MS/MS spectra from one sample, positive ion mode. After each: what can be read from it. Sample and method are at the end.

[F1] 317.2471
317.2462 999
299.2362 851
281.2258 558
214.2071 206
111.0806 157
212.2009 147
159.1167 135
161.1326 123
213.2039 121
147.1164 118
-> [M+H]+ of C21H32O2; a weak lead is pregnenolone, CC(=O)C1CCC2C3CC=C4CC(O)CCC4(C)C3CCC12C or something close to it. Class: Steroids and steroid derivatives. Confidence 0.63. Eluted at 12.7 min.
Annotated peaks: 111.0806 = C7H11O+ | 147.1164 = C11H15+ | 159.1167 = C12H15+ | 161.1326 = C12H17+ | 281.2258 = C21H29+ | 299.2362 = C21H31O+ | 317.2462 = precursor
Chance of each structure for C21H32O2 [M+H]+: pregnenolone, CC(=O)C1CCC2C3CC=C4CC(O)CCC4(C)C3CCC12C 30% | CC(=O)C1CCC2C3CC=C4CCCC(O)C4(C)C3CCC12C 5% | not listed 65%

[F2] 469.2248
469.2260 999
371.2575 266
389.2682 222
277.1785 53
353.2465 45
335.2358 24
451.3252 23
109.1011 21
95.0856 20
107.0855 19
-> Best ion formula, uncertain: C24H37O7S+. Confidence 0.56. Eluted at 12.7 min.
Annotated peaks: 95.0856 = C7H11+ | 107.0855 = C8H11+ | 109.1011 = C8H13+ | 371.2575 = C24H35O3+ | 389.2682 = C24H37O4+ | 469.2260 = precursor

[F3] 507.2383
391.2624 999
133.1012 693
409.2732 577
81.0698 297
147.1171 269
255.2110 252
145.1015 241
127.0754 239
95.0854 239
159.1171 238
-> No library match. No formula scored well. By mass alone: 159.1171 C12H15+, 147.1171 C11H15+, 145.1015 C11H13+, 133.1012 C10H13+, 127.0754 C7H11O2+, 95.0854 C7H11+, 81.0698 C6H9+. Eluted at 12.8 min.

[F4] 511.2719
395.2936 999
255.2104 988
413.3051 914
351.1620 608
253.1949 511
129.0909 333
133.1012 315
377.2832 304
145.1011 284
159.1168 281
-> Ion C27H43O7S+, likely [M+H]+ of C27H42O7S; structure open. Confidence 0.85. Eluted at 12.8 min.
Annotated peaks: 129.0909 = C7H13O2+ | 133.1012 = C10H13+ | 145.1011 = C11H13+ | 159.1168 = C12H15+ | 253.1949 = C19H25+ | 255.2104 = C19H27+ | 351.1620 = C19H27O4S+ | 413.3051 = C27H41O3+

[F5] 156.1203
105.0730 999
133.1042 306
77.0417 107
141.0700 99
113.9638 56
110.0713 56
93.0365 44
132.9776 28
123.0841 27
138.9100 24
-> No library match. No formula scored well. Eluted at 12.8 min.

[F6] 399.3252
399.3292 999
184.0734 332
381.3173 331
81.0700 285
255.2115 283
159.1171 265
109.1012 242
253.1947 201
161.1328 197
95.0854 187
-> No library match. No formula scored well. By mass alone: 161.1328 C12H17+, 159.1171 C12H15+, 109.1012 C8H13+, 95.0854 C7H11+, 81.0700 C6H9+. Eluted at 12.8 min.

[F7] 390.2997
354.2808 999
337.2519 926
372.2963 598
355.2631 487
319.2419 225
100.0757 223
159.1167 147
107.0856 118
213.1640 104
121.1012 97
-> Ion formula C24H40NO3+; adduct and structure open. Class: Steroids and steroid derivatives. Confidence 1.00. Eluted at 12.8 min.
Annotated peaks: 100.0757 = C5H10NO+ | 107.0856 = C8H11+ | 121.1012 = C9H13+ | 159.1167 = C12H15+ | 213.1640 = C16H21+ | 319.2419 = C24H31+ | 337.2519 = C24H33O+ | 355.2631 = C24H35O2+

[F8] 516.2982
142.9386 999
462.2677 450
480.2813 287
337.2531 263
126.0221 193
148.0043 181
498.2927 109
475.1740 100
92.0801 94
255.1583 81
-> Ion formula C26H46NO7S+; adduct and structure open. Eluted at 12.8 min.

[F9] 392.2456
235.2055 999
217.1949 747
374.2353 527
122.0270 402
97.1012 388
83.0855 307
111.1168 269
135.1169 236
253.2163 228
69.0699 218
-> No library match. Tentative formulas, best first: C19H38NO5S+, score 0.71; C22H35ClN3O+, score 0.28. Top candidate: [M+H]+ of C19H37NO5S. Under C19H38NO5S+: fragment formulas: 374.2353 C19H36NO4S+, 253.2163 C16H29O2+, 235.2055 C16H27O+, 217.1949 C16H25+, 135.1169 C10H15+, 122.0270 C3H8NO2S+, 111.1168 C8H15+, 97.1012 C7H13+, 83.0855 C6H11+, 69.0699 C5H9+. Precursor loses H2O to 374.2353. Eluted at 12.8 min.

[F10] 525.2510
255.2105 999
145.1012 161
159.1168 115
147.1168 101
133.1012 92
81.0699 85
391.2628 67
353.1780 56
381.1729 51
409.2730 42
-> Best ion formula, uncertain: C27H41O8S+. Confidence 0.54. Eluted at 12.8 min.
Annotated peaks: 81.0699 = C6H9+ | 133.1012 = C10H13+ | 145.1012 = C11H13+ | 147.1168 = C11H15+ | 159.1168 = C12H15+ | 255.2105 = C19H27+ | 353.1780 = C19H29O4S+ | 381.1729 = C20H29O5S+

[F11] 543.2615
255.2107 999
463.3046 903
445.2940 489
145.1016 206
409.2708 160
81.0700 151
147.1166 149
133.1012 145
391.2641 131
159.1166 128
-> Best ion formula, uncertain: C27H43O9S+. Confidence 0.55. Eluted at 12.8 min.
Annotated peaks: 81.0700 = C6H9+ | 133.1012 = C10H13+ | 145.1016 = C11H13+ | 147.1166 = C11H15+ | 159.1166 = C12H15+ | 255.2107 = C19H27+ | 445.2940 = C27H41O5+ | 463.3046 = C27H43O6+

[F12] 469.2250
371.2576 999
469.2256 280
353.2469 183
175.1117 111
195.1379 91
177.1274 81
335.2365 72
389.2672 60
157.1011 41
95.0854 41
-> Best ion formula, uncertain: C24H37O7S+. Confidence 0.54. Eluted at 12.9 min.
Annotated peaks: 95.0854 = C7H11+ | 157.1011 = C12H13+ | 175.1117 = C12H15O+ | 177.1274 = C12H17O+ | 195.1379 = C12H19O2+ | 371.2576 = C24H35O3+ | 389.2672 = C24H37O4+ | 469.2256 = precursor

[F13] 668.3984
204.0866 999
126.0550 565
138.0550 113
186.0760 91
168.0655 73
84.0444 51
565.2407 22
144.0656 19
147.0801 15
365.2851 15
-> Best ion formula, uncertain: C35H58NO11+. Confidence 0.64. Eluted at 12.9 min.
Annotated peaks: 84.0444 = C4H6NO+ | 126.0550 = C6H8NO2+ | 138.0550 = C7H8NO2+ | 168.0655 = C8H10NO3+ | 186.0760 = C8H12NO4+ | 204.0866 = C8H14NO5+

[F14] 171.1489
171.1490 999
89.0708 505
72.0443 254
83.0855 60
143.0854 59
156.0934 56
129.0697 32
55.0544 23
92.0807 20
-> Ion C9H19N2O+, likely [M+H]+ of C9H18N2O; structure open. Confidence 0.89. Eluted at 12.9 min.
Annotated peaks: 55.0544 = C4H7+ | 72.0443 = C3H6NO+ | 83.0855 = C6H11+ | 89.0708 = C3H9N2O+ | 171.1490 = precursor
Chance of each structure for C9H18N2O [M+H]+: 3-Cyclohexyl-1,1-dimethylurea, CN(C)C(=O)NC1CCCCC1 27% | not listed 73%

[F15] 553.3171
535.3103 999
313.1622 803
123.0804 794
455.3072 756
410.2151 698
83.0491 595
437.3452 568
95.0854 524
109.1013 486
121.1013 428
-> Best ion formula, uncertain: C30H49O7S+. Confidence 0.58. Eluted at 12.9 min.
Annotated peaks: 83.0491 = C5H7O+ | 95.0854 = C7H11+ | 109.1013 = C8H13+ | 121.1013 = C9H13+ | 123.0804 = C8H11O+ | 437.3452 = C27H49O2S+ | 535.3103 = C30H47O6S+

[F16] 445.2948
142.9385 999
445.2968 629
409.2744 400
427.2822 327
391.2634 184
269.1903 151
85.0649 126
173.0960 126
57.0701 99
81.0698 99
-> Best ion formula, uncertain: C27H41O5+. Eluted at 12.9 min.

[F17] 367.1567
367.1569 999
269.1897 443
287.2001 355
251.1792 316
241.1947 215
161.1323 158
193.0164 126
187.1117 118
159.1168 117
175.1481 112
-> Ion C19H27O5S+, likely [M+H]+ of C19H26O5S; structure open. Confidence 0.78. Eluted at 13.0 min.
Annotated peaks: 159.1168 = C12H15+ | 161.1323 = C12H17+ | 175.1481 = C13H19+ | 187.1117 = C13H15O+ | 193.0164 = C6H9O5S+ | 241.1947 = C18H25+ | 269.1897 = C19H25O+ | 287.2001 = C19H27O2+ | 367.1569 = precursor

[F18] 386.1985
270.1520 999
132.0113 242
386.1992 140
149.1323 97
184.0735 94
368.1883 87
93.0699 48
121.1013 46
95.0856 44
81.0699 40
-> Best ion formula, uncertain: C19H32NO5S+. Confidence 0.79. Eluted at 13.0 min.
Annotated peaks: 81.0699 = C6H9+ | 93.0699 = C7H9+ | 95.0856 = C7H11+ | 121.1013 = C9H13+ | 132.0113 = C4H6NO2S+ | 149.1323 = C11H17+ | 270.1520 = C14H24NO2S+ | 368.1883 = C19H30NO4S+ | 386.1992 = precursor

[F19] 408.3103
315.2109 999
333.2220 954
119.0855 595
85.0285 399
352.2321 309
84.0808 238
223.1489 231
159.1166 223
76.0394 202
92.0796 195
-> Best ion formula, uncertain: C24H42NO4+. Confidence 0.84. Eluted at 13.0 min.
Annotated peaks: 76.0394 = C2H6NO2+ | 84.0808 = C5H10N+ | 85.0285 = C4H5O2+ | 119.0855 = C9H11+ | 159.1166 = C12H15+ | 223.1489 = C17H19+
Chance of each structure for C24H38O4 [M+NH4]+: Apocholic acid, CC(CCC(=O)O)C1CCC2=C3CCC4CC(O)CCC4(C)C3CC(O)C21C 7% | Larixyl acetate, C=CC(C)(CCC1C(=C)CC(OC(C)=O)C2C(C)(C)CCCC12C)OC(C)=O 4% | not listed 89%

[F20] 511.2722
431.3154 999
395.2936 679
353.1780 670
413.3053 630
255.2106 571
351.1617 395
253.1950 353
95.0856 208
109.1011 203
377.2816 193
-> Ion C27H43O7S+, likely [M+H]+ of C27H42O7S; structure open. Confidence 0.82. Eluted at 13.0 min.
Annotated peaks: 95.0856 = C7H11+ | 109.1011 = C8H13+ | 253.1950 = C19H25+ | 255.2106 = C19H27+ | 351.1617 = C19H27O4S+ | 353.1780 = C19H29O4S+ | 413.3053 = C27H41O3+ | 431.3154 = C27H43O4+

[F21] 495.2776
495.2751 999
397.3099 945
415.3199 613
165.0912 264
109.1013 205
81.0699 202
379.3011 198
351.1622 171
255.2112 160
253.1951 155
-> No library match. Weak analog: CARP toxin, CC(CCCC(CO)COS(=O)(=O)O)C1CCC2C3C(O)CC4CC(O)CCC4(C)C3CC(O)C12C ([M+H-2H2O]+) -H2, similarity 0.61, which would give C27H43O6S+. Tentative formulas, best first: C27H43O6S+, score 0.29. Precursor loses SO3 to 415.3199. By mass alone: 165.0912 C10H13O2+, 109.1013 C8H13+, 81.0699 C6H9+. Eluted at 13.0 min.

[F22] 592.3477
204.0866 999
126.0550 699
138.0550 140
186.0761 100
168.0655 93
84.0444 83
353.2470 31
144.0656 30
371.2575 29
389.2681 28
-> Ion C32H50NO9+, likely [M+H]+ of C32H49NO9; structure open. Confidence 0.84. Eluted at 13.1 min.
Annotated peaks: 84.0444 = C4H6NO+ | 126.0550 = C6H8NO2+ | 138.0550 = C7H8NO2+ | 168.0655 = C8H10NO3+ | 186.0761 = C8H12NO4+ | 204.0866 = C8H14NO5+

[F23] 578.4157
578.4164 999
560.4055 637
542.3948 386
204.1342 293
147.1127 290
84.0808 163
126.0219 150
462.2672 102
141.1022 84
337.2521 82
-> [M+H]+ of C32H55N3O6; a weak lead is CC(CCC(=O)NCC(=O)NC(CCCCN)C(=O)O)C1CCC2C3CCC4CC(O)CCC4(C)C3CC(O)C12C or something close to it. Confidence 0.52. Eluted at 13.1 min.
Annotated peaks: 84.0808 = C5H10N+ | 141.1022 = C7H13N2O+ | 147.1127 = C6H15N2O2+ | 204.1342 = C8H18N3O3+ | 542.3948 = C32H52N3O4+ | 560.4055 = C32H54N3O5+ | 578.4164 = precursor
Chance of each structure for C32H55N3O6 [M+H]+: CC(CCC(=O)NCC(=O)NC(CCCCN)C(=O)O)C1CCC2C3CCC4CC(O)CCC4(C)C3CC(O)C12C 15% | CC(CCC(=O)NCC(=O)O)C1CCC2C3C(O)CC4CC(NC(CCCCN)C(=O)O)CCC4(C)C3CCC12C 9% | CC(CCC(=O)NCC(=O)NC(CCCCN)C(=O)O)C1CCC2C3CC(O)C4CC(O)CCC4(C)C3CCC12C (in silico) 3% | CC(CCC(=O)NCC(=O)NC(CCCCN)C(=O)O)C1CCC2C3C(O)CC4CC(O)CCC4(C)C3CCC12C (in silico) 3% | not listed 70%

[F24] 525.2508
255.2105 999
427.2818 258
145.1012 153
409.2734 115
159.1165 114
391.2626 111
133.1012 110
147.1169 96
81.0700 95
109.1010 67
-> Best ion formula, uncertain: C27H41O8S+. Confidence 0.54. Eluted at 13.1 min.
Annotated peaks: 81.0700 = C6H9+ | 109.1010 = C8H13+ | 133.1012 = C10H13+ | 145.1012 = C11H13+ | 147.1169 = C11H15+ | 159.1165 = C12H15+ | 255.2105 = C19H27+

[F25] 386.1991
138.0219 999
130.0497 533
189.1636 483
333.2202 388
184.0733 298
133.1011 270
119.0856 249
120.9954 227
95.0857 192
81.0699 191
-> Best ion formula, uncertain: C19H32NO5S+. Confidence 0.78. Eluted at 13.1 min.
Annotated peaks: 81.0699 = C6H9+ | 95.0857 = C7H11+ | 119.0856 = C9H11+ | 120.9954 = C3H5O3S+ | 130.0497 = C5H8NO3+ | 133.1011 = C10H13+ | 138.0219 = C3H8NO3S+ | 184.0733 = C9H12O4+• | 189.1636 = C14H21+

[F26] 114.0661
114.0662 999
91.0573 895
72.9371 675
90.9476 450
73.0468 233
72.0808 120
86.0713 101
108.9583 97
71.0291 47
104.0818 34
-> Best ion formula, uncertain: C4H8N3O+. The call may need more than this one scan. Some main peaks are unassigned, so the spectrum may be mixed. Eluted at 13.1 min.

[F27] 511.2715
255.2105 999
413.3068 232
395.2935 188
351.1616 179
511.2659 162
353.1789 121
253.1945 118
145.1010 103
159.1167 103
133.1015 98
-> Ion C27H43O7S+, likely [M+H]+ of C27H42O7S; structure open. Confidence 0.83. Eluted at 13.2 min.
Annotated peaks: 133.1015 = C10H13+ | 145.1010 = C11H13+ | 159.1167 = C12H15+ | 253.1945 = C19H25+ | 255.2105 = C19H27+ | 351.1616 = C19H27O4S+ | 353.1789 = C19H29O4S+

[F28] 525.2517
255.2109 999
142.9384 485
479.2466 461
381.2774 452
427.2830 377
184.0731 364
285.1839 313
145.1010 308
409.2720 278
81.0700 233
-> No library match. No formula scored well. Precursor loses CH2O2 to 479.2466. By mass alone: 145.1010 C11H13+, 81.0700 C6H9+. Eluted at 13.3 min.

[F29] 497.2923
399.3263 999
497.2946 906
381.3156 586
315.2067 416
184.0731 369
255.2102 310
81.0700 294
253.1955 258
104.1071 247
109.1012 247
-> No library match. No formula scored well. By mass alone: 109.1012 C8H13+, 104.1071 C5H14NO+, 81.0700 C6H9+. Eluted at 13.3 min.

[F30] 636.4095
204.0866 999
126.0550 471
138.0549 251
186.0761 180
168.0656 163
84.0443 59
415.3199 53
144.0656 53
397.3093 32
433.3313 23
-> Best ion formula, uncertain: C35H58NO9+. This ion alone may not settle the call. Confidence 0.59. Eluted at 13.3 min.
Annotated peaks: 84.0443 = C4H6NO+ | 126.0550 = C6H8NO2+ | 138.0549 = C7H8NO2+ | 144.0656 = C6H10NO3+ | 168.0656 = C8H10NO3+ | 186.0761 = C8H12NO4+ | 204.0866 = C8H14NO5+ | 415.3199 = C27H43O3+

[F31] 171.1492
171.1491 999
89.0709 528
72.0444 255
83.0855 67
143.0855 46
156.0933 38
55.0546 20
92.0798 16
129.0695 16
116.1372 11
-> Ion C9H19N2O+, likely [M+H]+ of C9H18N2O; structure open. Confidence 0.89. Eluted at 13.3 min.
Annotated peaks: 72.0444 = C3H6NO+ | 83.0855 = C6H11+ | 89.0709 = C3H9N2O+ | 171.1491 = precursor
Chance of each structure for C9H18N2O [M+H]+: 3-Cyclohexyl-1,1-dimethylurea, CN(C)C(=O)NC1CCCCC1 28% | not listed 72%

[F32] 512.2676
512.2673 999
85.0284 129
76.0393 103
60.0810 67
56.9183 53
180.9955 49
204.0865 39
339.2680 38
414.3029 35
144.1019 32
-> Best ion formula, uncertain: C26H42NO7S+. A better scan would help confirm this. Confidence 0.69. Eluted at 13.4 min.
Annotated peaks: 60.0810 = C3H10N+ | 76.0393 = C2H6NO2+ | 85.0284 = C4H5O2+ | 144.1019 = C7H14NO2+ | 180.9955 = C8H5O3S+ | 204.0865 = C8H14NO5+ | 339.2680 = C24H35O+ | 512.2673 = precursor
Chance of each structure: CC(CCC(=O)NCC(=O)O)C1CCC2C3CC=C4CC(OS(=O)(=O)O)CCC4(C)C3CCC12C as [M+H]+ 17% | CC(CCC(=O)NCC(=O)O)C1CCC2C3C(O)CC4CC(OS(=O)(=O)O)CCC4(C)C3CCC12C as [M+H-H2O]+ 3% | not listed 80%

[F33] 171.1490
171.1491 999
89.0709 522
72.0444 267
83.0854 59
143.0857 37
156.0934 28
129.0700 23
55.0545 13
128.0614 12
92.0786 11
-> Ion C9H19N2O+, likely [M+H]+ of C9H18N2O; structure open. Confidence 0.89. Eluted at 13.5 min.
Annotated peaks: 72.0444 = C3H6NO+ | 83.0854 = C6H11+ | 89.0709 = C3H9N2O+ | 171.1491 = precursor
Chance of each structure for C9H18N2O [M+H]+: 3-Cyclohexyl-1,1-dimethylurea, CN(C)C(=O)NC1CCCCC1 28% | not listed 72%

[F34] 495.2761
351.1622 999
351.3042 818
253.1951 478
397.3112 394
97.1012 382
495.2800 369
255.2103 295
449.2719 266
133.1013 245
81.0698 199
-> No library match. Tentative formulas, best first: C27H43O6S+, score 0.78. Under C27H43O6S+: fragment formulas: 449.2719 C26H41O4S+, 397.3112 C27H41O2+, 351.3042 C26H39+, 351.1622 C19H27O4S+, 255.2103 C19H27+, 253.1951 C19H25+, 133.1013 C10H13+, 97.1012 C7H13+, 81.0698 C6H9+. Precursor loses CH2O2 to 449.2719. Eluted at 13.6 min.

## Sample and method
Organism: Homo sapiens
Method: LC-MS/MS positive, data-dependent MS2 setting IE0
Material: meconium
Study: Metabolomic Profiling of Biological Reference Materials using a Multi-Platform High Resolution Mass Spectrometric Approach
Tags: Metabolomics, Biofluid
